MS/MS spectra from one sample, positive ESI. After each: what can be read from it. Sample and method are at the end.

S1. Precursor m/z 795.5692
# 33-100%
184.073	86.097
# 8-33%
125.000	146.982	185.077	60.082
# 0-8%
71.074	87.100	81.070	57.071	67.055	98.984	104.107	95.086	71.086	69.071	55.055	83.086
Best ion formula, uncertain: C45H81NO8P+. Observed at 881 s.

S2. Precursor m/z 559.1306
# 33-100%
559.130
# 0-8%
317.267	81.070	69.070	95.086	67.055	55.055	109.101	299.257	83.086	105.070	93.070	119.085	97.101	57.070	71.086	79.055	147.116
By mass alone: 119.085 C9H11+, 109.101 C8H13+, 105.070 C8H9+, 97.101 C7H13+, 95.086 C7H11+, 93.070 C7H9+, 83.086 C6H11+, 81.070 C6H9+, 79.055 C6H7+, 71.086 C5H11+, 69.070 C5H9+, 67.055 C5H7+, 57.070 C4H9+. Observed at 871 s.

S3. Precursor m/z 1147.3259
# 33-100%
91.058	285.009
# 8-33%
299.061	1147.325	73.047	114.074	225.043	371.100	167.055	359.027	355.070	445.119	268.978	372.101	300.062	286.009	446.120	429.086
Not annotated. Observed at 889 s.

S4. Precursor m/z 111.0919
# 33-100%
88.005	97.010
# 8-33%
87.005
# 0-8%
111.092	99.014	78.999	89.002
The ion is C6H11N2+. Possibly formed in the source. Some main peaks are unassigned, so the spectrum may be mixed. Observed at 913 s.

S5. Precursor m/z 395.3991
# 33-100%
395.399 [C25H51N2O+ precursor]
# 8-33%
313.321	100.112 [C6H14N+]	57.071 [C4H9+]	270.315
# 0-8%
71.086 [C5H11+]	83.086 [C6H11+]	55.055 [C4H7+]	85.102 [C6H13+]	61.040	96.951
The ion is C25H51N2O+. Likely class: Organic carbonic acids and derivatives. Observed at 889 s.

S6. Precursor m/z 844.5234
# 33-100%
86.097 [C5H12N+]	146.982
# 8-33%
71.074	162.955 [C2H5KO4P+]	57.071 [C4H9+]	55.055 [C4H7+]	69.071 [C5H9+]	184.073	67.055 [C5H7+]	71.086 [C5H11+]	97.102 [C7H13+]
# 0-8%
81.070 [C6H9+]	91.055 [C7H7+]	56.050 [C3H6N+]	83.086 [C6H11+]	785.439	95.086 [C7H11+]	85.102 [C6H13+]
A weak lead: PC 38:6, C46H80NO8P, [M+K]+. Another ion of the same compound would help confirm this. Observed at 877 s.

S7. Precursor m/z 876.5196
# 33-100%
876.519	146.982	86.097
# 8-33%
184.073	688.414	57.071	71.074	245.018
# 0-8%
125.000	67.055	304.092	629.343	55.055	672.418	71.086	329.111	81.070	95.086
By mass alone: 95.086 C7H11+, 86.097 C5H12N+, 81.070 C6H9+. Observed at 879 s.

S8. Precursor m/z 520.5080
# 33-100%
520.508 [C34H66NO2+ precursor]
# 8-33%
280.263	264.268	67.055 [C5H7+]	55.055 [C4H7+]	69.071 [C5H9+]	95.086 [C7H11+]	79.055 [C6H7+]	502.498	81.070 [C6H9+]	93.070 [C7H9+]	83.086 [C6H11+]
# 0-8%
57.071 [C4H9+]	121.101 [C9H13+]	97.102 [C7H13+]	107.086 [C8H11+]	82.066 [C5H8N+]	109.101 [C8H13+]
The ion is C34H66NO2+. Observed at 873 s.

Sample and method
Organism: Homo sapiens
Study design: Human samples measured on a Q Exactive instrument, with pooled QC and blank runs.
Method: Q Exactive
Study: data grenoble-08-06-2020-blabla
Repository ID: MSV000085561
